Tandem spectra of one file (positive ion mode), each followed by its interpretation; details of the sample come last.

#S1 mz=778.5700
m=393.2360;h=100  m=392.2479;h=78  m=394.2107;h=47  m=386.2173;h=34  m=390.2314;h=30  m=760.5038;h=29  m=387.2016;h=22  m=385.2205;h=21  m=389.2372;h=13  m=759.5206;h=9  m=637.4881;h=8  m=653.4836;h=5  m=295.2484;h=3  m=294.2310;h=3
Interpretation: Ion formula probably C45H81NO7P+. A better scan would help confirm this. Observed at 21.4 min.

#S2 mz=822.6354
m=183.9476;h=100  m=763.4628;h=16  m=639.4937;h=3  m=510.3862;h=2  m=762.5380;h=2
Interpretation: Ion formula probably C48H89NO7P+. A better scan would help confirm this. Much of the strong signal is not assigned to this ion. Observed at 21.8 min.

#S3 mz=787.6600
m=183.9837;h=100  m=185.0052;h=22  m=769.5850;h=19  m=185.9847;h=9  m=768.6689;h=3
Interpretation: Ion formula probably C45H90N2O6P+. What was isolated is the M+2 isotope of that ion. Observed at 22.3 min.

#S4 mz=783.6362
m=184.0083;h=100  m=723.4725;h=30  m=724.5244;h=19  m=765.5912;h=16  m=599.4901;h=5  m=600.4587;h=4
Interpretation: Ion formula probably C45H88N2O6P+. A better scan would help confirm this. Observed at 20.7 min.

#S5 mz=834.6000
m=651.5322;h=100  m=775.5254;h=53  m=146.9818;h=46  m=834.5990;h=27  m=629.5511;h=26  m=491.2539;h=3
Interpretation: Ion formula probably C46H86NNaO8P+. Likely class: Glycerophospholipids. (p = 0.59). Observed at 21.3 min.
Peaks:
834.5990 precursor
775.5254 C43H77NaO8P+
629.5511 C41H73O4+
146.9818 C2H5NaO4P+

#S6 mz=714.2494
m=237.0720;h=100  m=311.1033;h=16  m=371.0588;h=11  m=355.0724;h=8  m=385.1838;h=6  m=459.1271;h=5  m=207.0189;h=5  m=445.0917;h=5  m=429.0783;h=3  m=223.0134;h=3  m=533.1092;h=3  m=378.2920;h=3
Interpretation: Candidate ion formulas, none certain: C34H40N3O14+ 0.10. Observed at 21.1 min.

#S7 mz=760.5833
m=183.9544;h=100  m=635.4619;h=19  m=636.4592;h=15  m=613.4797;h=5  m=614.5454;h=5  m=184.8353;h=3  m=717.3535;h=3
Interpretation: Ion formula probably C42H83NO8P+. Observed at 21.2 min.

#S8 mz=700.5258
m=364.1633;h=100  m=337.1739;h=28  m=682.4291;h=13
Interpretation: Tentatively the lipid PE 34:1 (C39H76NO8P, [M+H-H2O]+). (p = 0.53). Observed at 20.4 min.

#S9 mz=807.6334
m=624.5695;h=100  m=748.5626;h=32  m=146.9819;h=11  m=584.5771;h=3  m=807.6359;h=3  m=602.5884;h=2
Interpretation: Tentatively the lipid SM 40:2;O2 (C45H89N2O6P, [M+Na]+). (p = 0.51). Observed at 22.3 min.
Peaks:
807.6359 precursor
748.5626 C42H80NNaO6P+
146.9819 C2H5NaO4P+

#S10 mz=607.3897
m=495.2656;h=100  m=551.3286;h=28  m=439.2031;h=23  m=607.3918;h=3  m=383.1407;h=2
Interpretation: Likely formula C38H55O4P ([M+H]+, ion C38H56O4P+). Likely class: Organic phosphoric acids and derivatives. (p = 0.88). Observed at 21.0 min.
Possible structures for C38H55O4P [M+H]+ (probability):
CC(C)(C)c1ccc(OP(=O)(Oc2ccc(C(C)(C)C)cc2C(C)(C)C)Oc2ccc(C(C)(C)C)cc2C(C)(C)C)cc1 (in silico), p=0.16
(2-tert-butylphenyl) bis(2,4-ditert-butylphenyl) phosphate, CC(C)(C)c1ccc(OP(=O)(Oc2ccccc2C(C)(C)C)Oc2ccc(C(C)(C)C)cc2C(C)(C)C)c(C(C)(C)C)c1, p=0.04
not listed, p=0.80
Peaks:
607.3918 precursor
551.3286 C34H48O4P+
495.2656 C30H40O4P+
439.2031 C26H32O4P+

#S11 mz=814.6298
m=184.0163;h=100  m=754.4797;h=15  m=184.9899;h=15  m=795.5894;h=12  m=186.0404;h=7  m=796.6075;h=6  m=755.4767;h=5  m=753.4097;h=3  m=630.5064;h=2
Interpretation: Ion formula probably C46H89NO8P+. (p = 0.59). Observed at 22.1 min.
Peaks:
186.0404 C7H8NO5+
184.0163 C7H7NO3P+

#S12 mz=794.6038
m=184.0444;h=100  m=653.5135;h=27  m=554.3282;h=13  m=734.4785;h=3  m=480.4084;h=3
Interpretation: Ion formula probably C46H85NO7P+. Observed at 21.0 min.

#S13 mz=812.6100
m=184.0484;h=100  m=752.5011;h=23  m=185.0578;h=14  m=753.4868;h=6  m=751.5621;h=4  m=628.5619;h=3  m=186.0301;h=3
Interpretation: Ion formula probably C44H88NNaO8P+. A better scan would help confirm this. Observed at 20.8 min.

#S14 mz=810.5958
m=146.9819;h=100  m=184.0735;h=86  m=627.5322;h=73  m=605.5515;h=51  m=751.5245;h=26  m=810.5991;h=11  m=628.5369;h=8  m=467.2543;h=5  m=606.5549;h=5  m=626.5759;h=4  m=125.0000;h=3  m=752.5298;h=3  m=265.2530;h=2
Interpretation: The ion is C44H86NNaO8P+. A better scan would help confirm this. (p = 0.93). Observed at 21.9 min.
Peaks:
810.5991 precursor
751.5245 C41H77NaO8P+
605.5515 C39H73O4+
467.2543 C23H41NaO6P+
146.9819 C2H5NaO4P+

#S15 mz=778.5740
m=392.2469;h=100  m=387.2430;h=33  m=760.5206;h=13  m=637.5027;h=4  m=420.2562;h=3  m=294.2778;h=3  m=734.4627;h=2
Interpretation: Ion formula probably C45H81NO7P+. A better scan would help confirm this. (p = 0.68). Observed at 22.3 min.
Peaks:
392.2469 C23H37O3P+•

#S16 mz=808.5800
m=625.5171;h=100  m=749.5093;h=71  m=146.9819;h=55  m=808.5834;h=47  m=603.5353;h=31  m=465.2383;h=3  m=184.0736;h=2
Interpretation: Ion formula probably C44H84NNaO8P+. Likely class: Glycerophospholipids. (p = 0.64). Observed at 20.8 min.
Peaks:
808.5834 precursor
749.5093 C41H75NaO8P+
603.5353 C39H71O4+
146.9819 C2H5NaO4P+

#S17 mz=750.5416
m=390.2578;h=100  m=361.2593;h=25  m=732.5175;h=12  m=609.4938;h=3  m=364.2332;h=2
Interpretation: The ion is C43H77NO7P+. A better scan would help confirm this. Observed at 20.5 min.

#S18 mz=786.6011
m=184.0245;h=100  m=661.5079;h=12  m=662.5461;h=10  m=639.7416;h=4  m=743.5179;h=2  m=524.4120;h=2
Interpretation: Ion formula probably C44H85NO8P+. A better scan would help confirm this. (p = 0.85). Observed at 21.7 min.
Peaks:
662.5461 C37H77NO6P+
184.0245 C7H6NO5+

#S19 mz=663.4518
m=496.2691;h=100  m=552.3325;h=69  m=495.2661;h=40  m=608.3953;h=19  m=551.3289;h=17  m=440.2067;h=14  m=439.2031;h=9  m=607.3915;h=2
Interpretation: Likely Tris(2,4-di-tert-butylphenyl)phosphate, CC(C)(C)c1ccc(OP(=O)(Oc2ccc(C(C)(C)C)cc2C(C)(C)C)Oc2ccc(C(C)(C)C)cc2C(C)(C)C)c(C(C)(C)C)c1 (C42H63O4P, [M+H]+). Observed at 21.0 min.

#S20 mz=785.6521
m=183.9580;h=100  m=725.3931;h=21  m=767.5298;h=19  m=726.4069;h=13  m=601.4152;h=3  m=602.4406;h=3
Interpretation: Ion formula probably C45H90N2O6P+. Much of the strong signal is not assigned to this ion. Observed at 21.9 min.

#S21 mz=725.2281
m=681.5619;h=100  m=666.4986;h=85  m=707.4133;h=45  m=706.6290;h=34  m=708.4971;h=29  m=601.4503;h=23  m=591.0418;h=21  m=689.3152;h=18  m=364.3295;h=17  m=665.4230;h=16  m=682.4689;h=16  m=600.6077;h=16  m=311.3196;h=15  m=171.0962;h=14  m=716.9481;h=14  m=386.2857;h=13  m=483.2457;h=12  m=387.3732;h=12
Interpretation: Ion formula probably C33H41O18+. A better scan would help confirm this. Much of the strong signal is not assigned to this ion. Observed at 21.6 min.

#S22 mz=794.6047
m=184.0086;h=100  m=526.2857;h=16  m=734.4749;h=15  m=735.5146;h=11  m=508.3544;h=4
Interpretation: Ion formula probably C44H86NNaO7P+. A better scan would help confirm this. Observed at 21.5 min.

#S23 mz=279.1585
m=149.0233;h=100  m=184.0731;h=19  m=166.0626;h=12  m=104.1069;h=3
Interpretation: Likely formula C16H22O4 ([M+H]+, ion C16H23O4+). Likely class: Benzene and substituted derivatives. (p = 0.96). Observed at 22.3 min.
Possible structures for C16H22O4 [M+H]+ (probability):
Dibutyl phthalate, CCCCOC(=O)c1ccccc1C(=O)OCCCC, p=0.30
Diisobutyl phthalate, CC(C)COC(=O)c1ccccc1C(=O)OCC(C)C, p=0.07
MEHP, CCCCC(CC)COC(=O)c1ccccc1C(=O)O, p=0.05
not listed, p=0.58
Peaks:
184.0731 C9H12O4+•
166.0626 C9H10O3+•
149.0233 C8H5O3+

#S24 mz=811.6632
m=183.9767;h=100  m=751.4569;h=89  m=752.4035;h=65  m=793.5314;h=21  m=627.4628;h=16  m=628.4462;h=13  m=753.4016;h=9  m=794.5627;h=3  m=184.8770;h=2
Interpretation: Ion formula probably C47H92N2O6P+. A better scan would help confirm this. Much of the strong signal is not assigned to this ion. Observed at 22.1 min.

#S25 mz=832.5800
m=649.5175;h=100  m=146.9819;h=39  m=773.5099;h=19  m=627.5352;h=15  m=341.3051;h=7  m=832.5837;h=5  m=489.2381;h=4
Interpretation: Tentatively the lipid PC 38:4 (C46H84NO8P, [M+Na]+). (p = 0.50). Observed at 20.5 min.
Peaks:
832.5837 precursor
773.5099 C43H75NaO8P+
627.5352 C41H71O4+
489.2381 C25H39NaO6P+
341.3051 C21H41O3+
146.9819 C2H5NaO4P+

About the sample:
Species: Homo sapiens
Acquired on: LTQ Velos ETD
Preparation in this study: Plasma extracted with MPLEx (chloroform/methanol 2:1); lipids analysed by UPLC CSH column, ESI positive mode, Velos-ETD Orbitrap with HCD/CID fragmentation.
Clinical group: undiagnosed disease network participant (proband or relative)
Material: blood plasma
Method: LC-MS/MS lipidomics, positive mode
Project: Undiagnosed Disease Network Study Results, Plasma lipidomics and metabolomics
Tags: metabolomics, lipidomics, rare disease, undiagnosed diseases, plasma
